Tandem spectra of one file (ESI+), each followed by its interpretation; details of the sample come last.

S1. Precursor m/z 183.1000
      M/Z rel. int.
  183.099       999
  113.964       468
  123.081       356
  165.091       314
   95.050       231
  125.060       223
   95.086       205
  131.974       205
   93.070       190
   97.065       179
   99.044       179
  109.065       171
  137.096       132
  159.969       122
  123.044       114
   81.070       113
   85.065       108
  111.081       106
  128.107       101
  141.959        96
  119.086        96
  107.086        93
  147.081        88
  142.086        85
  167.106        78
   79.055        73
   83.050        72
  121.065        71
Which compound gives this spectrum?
Low-mass fragments fit 137.096 C9H13O+, 125.060 C7H9O2+, 123.044 C7H7O2+, 121.065 C8H9O+, 119.086 C9H11+, 111.081 C7H11O+, 109.065 C7H9O+, 107.086 C8H11+, 99.044 C5H7O2+, 97.065 C6H9O+, 85.065 C5H9O+. Elutes at 1.3 min.

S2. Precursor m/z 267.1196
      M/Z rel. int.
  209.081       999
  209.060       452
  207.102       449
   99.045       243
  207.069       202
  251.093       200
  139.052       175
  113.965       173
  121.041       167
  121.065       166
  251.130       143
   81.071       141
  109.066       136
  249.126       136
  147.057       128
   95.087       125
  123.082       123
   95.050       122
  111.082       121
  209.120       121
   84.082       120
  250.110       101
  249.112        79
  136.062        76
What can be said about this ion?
Low-mass fragments fit 99.045 C5H7O2+. Elutes at 1.3 min.

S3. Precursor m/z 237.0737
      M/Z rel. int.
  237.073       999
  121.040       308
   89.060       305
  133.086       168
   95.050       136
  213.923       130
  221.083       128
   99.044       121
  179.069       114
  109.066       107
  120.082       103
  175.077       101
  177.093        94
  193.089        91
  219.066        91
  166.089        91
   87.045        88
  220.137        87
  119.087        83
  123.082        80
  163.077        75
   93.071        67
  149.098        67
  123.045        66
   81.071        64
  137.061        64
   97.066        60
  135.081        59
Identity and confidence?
Low-mass fragments fit 133.086 C6H13O3+, 99.044 C5H7O2+, 95.050 C6H7O+, 89.060 C4H9O2+. Elutes at 1.3 min.

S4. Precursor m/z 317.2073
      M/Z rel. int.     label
   84.081       999 C5H10N+
  128.071       839 C6H10NO2+
  130.086       682 C6H12NO2+
  300.192       659
  317.207       475 C15H29N2O5+ (precursor)
  159.077       428 C6H11N2O3+
  203.102       414 C8H15N2O4+
  142.123       410 C8H16NO+
  116.071       301 C5H10NO2+
  200.103       298
  142.086       268 C7H12NO2+
   98.097       238 C6H12N+
  259.115       221
  185.129       156 C9H17N2O2+
  176.121       153 C12H16O+•
   82.066       143  C5H8N+
  121.065       141  C8H9O+
   85.029       132 C4H5O2+
  114.056       118
  133.099       107
   86.098       106
  113.072       105
  165.057       103
  147.115       102
  155.072        99
   87.045        98
  115.088        97
  144.083        95
Best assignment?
Tentative composition C15H29N2O5+. This scan alone may not settle the call. Estimated probability 0.76. Elutes at 1.3 min.

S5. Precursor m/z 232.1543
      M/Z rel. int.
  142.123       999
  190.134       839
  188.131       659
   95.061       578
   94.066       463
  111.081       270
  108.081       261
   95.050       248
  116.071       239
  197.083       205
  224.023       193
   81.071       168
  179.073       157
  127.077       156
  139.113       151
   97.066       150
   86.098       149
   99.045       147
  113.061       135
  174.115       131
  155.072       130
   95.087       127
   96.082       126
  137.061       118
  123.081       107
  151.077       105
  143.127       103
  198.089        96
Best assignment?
Tentative composition C11H22NO4+. Elutes at 1.3 min.

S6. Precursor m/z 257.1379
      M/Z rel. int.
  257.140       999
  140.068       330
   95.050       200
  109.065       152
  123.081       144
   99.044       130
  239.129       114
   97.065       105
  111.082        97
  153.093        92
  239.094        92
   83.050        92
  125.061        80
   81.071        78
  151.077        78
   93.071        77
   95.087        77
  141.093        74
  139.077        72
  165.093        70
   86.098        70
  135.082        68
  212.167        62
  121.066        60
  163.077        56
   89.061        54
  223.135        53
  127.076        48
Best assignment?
Low-mass fragments fit 127.076 C7H11O2+, 109.065 C7H9O+, 99.044 C5H7O2+, 97.065 C6H9O+, 95.050 C6H7O+. Elutes at 1.3 min.

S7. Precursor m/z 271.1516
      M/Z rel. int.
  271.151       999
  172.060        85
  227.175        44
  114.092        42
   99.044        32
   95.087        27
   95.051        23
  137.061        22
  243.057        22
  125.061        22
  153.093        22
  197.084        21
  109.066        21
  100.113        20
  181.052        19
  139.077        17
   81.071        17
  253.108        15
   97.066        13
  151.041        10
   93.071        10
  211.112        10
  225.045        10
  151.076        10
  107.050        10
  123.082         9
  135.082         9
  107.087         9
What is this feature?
Low-mass fragments fit 114.092 C6H12NO+. Elutes at 1.3 min.

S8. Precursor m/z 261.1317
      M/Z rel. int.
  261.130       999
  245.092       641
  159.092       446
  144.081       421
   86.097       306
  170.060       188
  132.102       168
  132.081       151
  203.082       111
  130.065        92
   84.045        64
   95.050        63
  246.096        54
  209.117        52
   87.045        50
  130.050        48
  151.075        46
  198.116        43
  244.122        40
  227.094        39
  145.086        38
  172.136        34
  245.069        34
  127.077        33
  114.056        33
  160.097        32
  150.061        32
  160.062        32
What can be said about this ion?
Low-mass fragments fit 132.102 C6H14NO2+, 132.081 C9H10N+, 95.050 C6H7O+, 86.097 C5H12N+, 84.045 C4H6NO+. Elutes at 1.3 min.

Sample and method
Listed for the study as a whole: Homo sapiens, environmental samples
Acquired on: Orbitrap (Q-Exactive)
Preparation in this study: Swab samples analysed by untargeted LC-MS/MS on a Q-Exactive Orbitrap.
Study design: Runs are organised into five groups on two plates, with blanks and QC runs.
Run details: material: swab
Repository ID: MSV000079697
